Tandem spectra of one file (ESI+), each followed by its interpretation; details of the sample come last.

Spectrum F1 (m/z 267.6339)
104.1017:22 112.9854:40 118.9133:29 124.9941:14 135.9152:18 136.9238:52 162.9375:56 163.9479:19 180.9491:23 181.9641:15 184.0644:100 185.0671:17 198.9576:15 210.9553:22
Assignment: Reads as inorganic or metal-containing ion. This scan alone may not settle the call. Confidence 0.66. Retention time: 356 s.

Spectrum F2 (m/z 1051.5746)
106.0445:8 155.0027:11 173.0123:3 260.0407:7[C9H10NO8+] 267.2548:3 341.2898:100 342.2928:22 354.2831:9 421.2526:33 422.2552:7 508.2802:24 509.2828:6 526.2902:55 527.2936:12
Assignment: Tentatively the lipid LPE 22:6 (C27H44NO7P, [2M+H]+). This ion alone may not settle the call. Confidence 0.55. Retention time: 393 s.

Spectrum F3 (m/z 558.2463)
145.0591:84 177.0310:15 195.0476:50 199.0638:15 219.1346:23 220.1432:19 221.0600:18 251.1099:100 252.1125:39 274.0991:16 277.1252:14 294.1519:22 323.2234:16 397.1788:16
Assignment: Small ions: 145.0591 C5H9N2O3+. No confident formula. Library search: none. Retention time: 203 s.

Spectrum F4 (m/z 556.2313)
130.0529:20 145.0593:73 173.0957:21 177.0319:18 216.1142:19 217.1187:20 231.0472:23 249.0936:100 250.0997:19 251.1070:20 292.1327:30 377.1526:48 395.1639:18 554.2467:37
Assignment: Small ions: 145.0593 C5H9N2O3+. No confident formula. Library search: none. Retention time: 191 s.

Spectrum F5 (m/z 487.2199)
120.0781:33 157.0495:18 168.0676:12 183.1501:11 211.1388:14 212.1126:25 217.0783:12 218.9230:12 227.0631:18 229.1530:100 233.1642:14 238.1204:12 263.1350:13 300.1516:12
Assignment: No confident formula. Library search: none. Retention time: 173 s.

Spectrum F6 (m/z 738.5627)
124.9997:3[C2H6O4P+] 146.9815:3 184.0765:69[C12H10NO+] 185.0782:8 274.0928:3 341.3103:3 375.2582:5 413.2716:3 414.2184:3 484.3262:3 559.5161:3 683.5120:11 735.5768:4 738.5637:100[C39H81NO9P+ precursor]
Assignment: Ion formula probably C39H81NO9P+. Confidence 0.55. Retention time: 669 s.

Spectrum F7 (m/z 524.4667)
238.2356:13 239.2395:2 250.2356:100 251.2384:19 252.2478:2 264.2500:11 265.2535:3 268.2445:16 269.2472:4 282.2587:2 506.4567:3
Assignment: Ion formula probably C32H62NO4+. Much of the strong signal is not assigned to this ion. Retention time: 754 s.

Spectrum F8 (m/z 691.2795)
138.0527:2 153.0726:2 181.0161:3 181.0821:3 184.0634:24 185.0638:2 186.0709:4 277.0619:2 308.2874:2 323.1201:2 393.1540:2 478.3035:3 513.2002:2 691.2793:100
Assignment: No confident formula. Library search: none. Retention time: 568 s.

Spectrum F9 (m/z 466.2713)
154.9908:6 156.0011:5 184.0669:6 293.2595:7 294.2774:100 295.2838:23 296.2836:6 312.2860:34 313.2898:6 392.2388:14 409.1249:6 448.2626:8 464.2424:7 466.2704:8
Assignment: Formula candidates: C24H40N3O4S+ (score 0.24, explains 74%). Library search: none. Retention time: 435 s.

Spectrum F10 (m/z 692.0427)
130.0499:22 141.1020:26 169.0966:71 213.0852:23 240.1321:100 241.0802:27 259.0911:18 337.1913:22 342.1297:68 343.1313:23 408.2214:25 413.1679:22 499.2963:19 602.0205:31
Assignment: Small ions: 130.0499 C5H8NO3+. No confident formula. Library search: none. Retention time: 141 s.

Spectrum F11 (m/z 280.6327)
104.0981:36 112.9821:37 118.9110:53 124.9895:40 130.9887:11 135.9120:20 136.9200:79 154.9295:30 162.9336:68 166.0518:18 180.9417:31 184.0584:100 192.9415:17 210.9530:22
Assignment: Reads as inorganic or metal-containing ion. Confidence 0.80. Retention time: 372 s.

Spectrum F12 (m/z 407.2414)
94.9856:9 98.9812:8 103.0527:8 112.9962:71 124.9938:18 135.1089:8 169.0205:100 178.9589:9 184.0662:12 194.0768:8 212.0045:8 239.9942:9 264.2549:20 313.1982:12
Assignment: No confident formula. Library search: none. Retention time: 398 s.

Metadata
Species: Homo sapiens
Acquired on: maXis
Study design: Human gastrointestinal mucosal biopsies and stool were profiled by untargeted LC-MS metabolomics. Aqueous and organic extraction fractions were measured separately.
Method: organic extract, maXis
Material: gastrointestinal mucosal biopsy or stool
Project: Human dataset
MassIVE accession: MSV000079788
